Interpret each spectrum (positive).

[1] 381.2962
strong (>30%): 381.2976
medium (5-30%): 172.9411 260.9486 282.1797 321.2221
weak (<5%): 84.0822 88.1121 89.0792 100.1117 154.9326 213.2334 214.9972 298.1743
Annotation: Low-mass fragments fit 100.1117 C6H14N+, 88.1121 C5H14N+. It comes off at 3.7 min.

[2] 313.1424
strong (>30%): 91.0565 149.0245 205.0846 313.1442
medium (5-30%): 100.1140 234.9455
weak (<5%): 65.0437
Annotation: Composition C19H21O4+; not identified further. This scan alone may not settle the call. It comes off at 3.5 min.

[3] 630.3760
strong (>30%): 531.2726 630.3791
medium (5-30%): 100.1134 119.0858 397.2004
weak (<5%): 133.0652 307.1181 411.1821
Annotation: Formula candidates: C32H57NO9P+ (74% of fragment height); C39H52NO6+ (74% of fragment height). Low-mass fragments fit 119.0858 C9H11+. It comes off at 3.5 min.

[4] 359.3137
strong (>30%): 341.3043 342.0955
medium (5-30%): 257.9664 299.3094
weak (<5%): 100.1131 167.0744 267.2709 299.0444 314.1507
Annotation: Ion formula probably C21H43O4+. Much of the strong signal is not assigned to this ion. It comes off at 3.6 min.

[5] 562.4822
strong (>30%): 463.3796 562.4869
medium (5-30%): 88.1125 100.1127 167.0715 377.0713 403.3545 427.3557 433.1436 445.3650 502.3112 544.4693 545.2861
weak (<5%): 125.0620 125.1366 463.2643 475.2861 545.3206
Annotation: Low-mass fragments fit 167.0715 C9H11O3+, 100.1127 C6H14N+, 88.1125 C5H14N+. It comes off at 3.6 min.

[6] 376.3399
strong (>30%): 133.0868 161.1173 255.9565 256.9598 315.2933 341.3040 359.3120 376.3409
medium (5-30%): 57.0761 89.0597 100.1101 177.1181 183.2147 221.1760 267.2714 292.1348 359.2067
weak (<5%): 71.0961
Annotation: A weak lead: MG 18:0, C21H42O4, [M+NH4]+. It comes off at 3.5 min.

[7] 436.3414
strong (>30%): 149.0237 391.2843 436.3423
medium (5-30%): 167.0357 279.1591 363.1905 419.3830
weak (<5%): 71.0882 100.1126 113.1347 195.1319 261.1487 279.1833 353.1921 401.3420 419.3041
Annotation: C26H46NO4+; most likely C26H42O4 as [M+NH4]+. No structure assigned. Class: Benzene and substituted derivatives. This scan alone may not settle the call. Confidence 0.74. It comes off at 3.6 min.
Peak assignments: 149.0237 C8H5O3+; 279.1591 C16H23O4+; 391.2843 C24H39O4+ (C2H7N lost); 436.3423 precursor

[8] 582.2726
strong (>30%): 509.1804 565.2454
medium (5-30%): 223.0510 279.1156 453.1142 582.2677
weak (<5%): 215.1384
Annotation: Ion formula probably C29H46NO7P2+. Confidence 0.59. It comes off at 3.4 min.
Peak assignments: 565.2454 C29H43O7P2+ (NH3 lost)

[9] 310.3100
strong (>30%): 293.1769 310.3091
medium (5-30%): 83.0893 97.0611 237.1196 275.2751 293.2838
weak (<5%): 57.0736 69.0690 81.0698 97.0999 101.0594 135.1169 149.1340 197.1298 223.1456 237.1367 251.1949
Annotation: Ion formula probably C20H40NO+. It comes off at 3.6 min.

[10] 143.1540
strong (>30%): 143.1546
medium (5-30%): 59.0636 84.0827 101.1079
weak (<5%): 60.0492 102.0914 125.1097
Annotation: C8H19N2+; most likely C8H18N2 as [M+H]+. No structure assigned. It comes off at 3.6 min.

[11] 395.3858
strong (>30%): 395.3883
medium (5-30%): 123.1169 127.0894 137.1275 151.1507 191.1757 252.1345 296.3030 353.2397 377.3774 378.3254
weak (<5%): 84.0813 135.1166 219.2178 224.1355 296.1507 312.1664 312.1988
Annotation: Neutral losses: H2O to 377.3774. Low-mass fragments fit 135.1166 C10H15+, 123.1169 C9H15+, 84.0813 C5H10N+. Commonly read as 84.0813 (lysine or pipecolate immonium), though other structures fit. It comes off at 3.7 min.

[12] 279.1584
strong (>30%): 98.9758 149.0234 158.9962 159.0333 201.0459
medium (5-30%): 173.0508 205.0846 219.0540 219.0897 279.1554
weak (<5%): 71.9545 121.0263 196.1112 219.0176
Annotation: Reads as calcium adduct ion (CaC10H27N2O4+). Confidence 0.73. It comes off at 3.5 min.

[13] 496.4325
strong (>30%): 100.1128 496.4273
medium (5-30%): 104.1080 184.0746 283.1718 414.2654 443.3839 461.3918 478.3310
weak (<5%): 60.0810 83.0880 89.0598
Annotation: Low-mass fragments fit 104.1080 C5H14NO+, 100.1128 C6H14N+, 89.0598 C4H9O2+, 60.0810 C3H10N+. Commonly read as 104.1080 (choline), though other structures fit. It comes off at 3.6 min.

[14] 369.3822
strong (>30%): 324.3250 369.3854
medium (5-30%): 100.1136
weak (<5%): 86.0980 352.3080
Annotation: C23H49N2O+; most likely C23H48N2O as [M+H]+. No structure assigned. This scan alone may not settle the call. Confidence 0.76. It comes off at 3.7 min.
Candidates for C23H48N2O [M+H]+, with the chance of each: 41% Stearamidopropyl dimethylamine, CCCCCCCCCCCCCCCCCC(=O)NCCCN(C)C; 6% N-[4-(dimethylamino)butyl]heptadecanamide, CCCCCCCCCCCCCCCCC(=O)NCCCCN(C)C; 5% N-[3-(dimethylamino)propyl]-16-methylheptadecanamide, CC(C)CCCCCCCCCCCCCCC(=O)NCCCN(C)C; 48% something else
Peak assignments: 324.3250 C21H42NO+ (C2H7N lost); 369.3854 precursor

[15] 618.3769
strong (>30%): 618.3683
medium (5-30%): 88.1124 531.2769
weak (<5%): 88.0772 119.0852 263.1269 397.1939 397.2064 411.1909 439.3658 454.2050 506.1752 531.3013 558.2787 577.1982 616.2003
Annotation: Formula candidates: C38H52NO6+ (59% of fragment height). Low-mass fragments fit 119.0852 C9H11+, 88.1124 C5H14N+. It comes off at 3.5 min.

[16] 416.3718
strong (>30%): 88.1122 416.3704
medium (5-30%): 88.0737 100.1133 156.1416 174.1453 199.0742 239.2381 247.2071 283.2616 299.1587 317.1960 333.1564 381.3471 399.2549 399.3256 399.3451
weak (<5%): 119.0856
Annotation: Low-mass fragments fit 119.0856 C9H11+, 88.1122 C5H14N+. It comes off at 3.6 min.

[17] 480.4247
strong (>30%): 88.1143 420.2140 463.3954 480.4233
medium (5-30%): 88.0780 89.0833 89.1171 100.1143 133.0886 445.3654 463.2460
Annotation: Composition C26H58NO6+; not identified further. This scan alone may not settle the call. It comes off at 3.6 min.

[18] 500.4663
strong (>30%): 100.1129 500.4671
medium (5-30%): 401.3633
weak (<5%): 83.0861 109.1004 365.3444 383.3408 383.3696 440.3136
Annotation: Formula candidates: C30H62NO4+ (58% of fragment height). Assuming C30H62NO4+: peaks explained: 401.3633 C24H49O4+, 383.3696 C28H47+, 109.1004 C8H13+, 100.1129 C6H14N+, 83.0861 C6H11+. It comes off at 3.6 min.

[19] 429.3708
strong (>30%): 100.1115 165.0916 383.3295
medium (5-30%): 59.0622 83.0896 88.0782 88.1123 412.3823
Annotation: Neutral losses: C2H6O to 383.3295. Low-mass fragments fit 100.1115 C6H14N+, 88.1123 C5H14N+. It comes off at 3.6 min.

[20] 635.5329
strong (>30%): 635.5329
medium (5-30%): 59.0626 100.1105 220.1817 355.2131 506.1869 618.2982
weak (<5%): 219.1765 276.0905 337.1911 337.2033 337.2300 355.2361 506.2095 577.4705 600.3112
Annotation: Ion formula probably C38H71N2O5+. This ion alone may not settle the call. It comes off at 3.4 min.

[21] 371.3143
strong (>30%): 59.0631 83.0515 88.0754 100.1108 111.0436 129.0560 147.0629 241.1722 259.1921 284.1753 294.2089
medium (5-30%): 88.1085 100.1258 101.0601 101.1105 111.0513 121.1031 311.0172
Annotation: Ion formula probably C22H43O4+. It comes off at 3.4 min.

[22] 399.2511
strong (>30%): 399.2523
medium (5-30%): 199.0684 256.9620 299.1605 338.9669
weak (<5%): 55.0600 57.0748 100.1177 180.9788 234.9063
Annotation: Tentatively Tri(butoxyethyl)phosphate, CCCCOCCOP(=O)(OCCOCCCC)OCCOCCCC (C18H39O7P, [M+H]+). It comes off at 3.4 min.

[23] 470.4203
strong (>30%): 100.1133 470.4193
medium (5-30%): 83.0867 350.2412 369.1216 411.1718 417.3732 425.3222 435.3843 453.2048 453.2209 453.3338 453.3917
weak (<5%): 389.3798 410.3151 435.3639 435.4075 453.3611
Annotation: Composition C28H56NO4+; not identified further. This scan alone may not settle the call. It comes off at 3.4 min.

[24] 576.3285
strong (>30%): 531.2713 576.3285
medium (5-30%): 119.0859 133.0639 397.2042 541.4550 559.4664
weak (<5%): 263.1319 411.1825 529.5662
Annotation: Neutral losses: C2H7N to 531.2713. Low-mass fragments fit 119.0859 C9H11+. It comes off at 3.5 min.

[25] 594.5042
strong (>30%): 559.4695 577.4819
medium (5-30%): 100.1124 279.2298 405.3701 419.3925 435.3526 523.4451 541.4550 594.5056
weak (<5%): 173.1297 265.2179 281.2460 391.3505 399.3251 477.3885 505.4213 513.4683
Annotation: Neutral losses: NH3 to 577.4819, H2O + NH3 to 559.4695. Low-mass fragments fit 100.1124 C6H14N+. It comes off at 3.5 min.

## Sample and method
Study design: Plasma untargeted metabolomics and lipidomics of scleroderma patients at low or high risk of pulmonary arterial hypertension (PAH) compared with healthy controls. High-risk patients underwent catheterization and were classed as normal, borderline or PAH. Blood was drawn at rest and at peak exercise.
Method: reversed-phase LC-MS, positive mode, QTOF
Run type: pooled QC
Data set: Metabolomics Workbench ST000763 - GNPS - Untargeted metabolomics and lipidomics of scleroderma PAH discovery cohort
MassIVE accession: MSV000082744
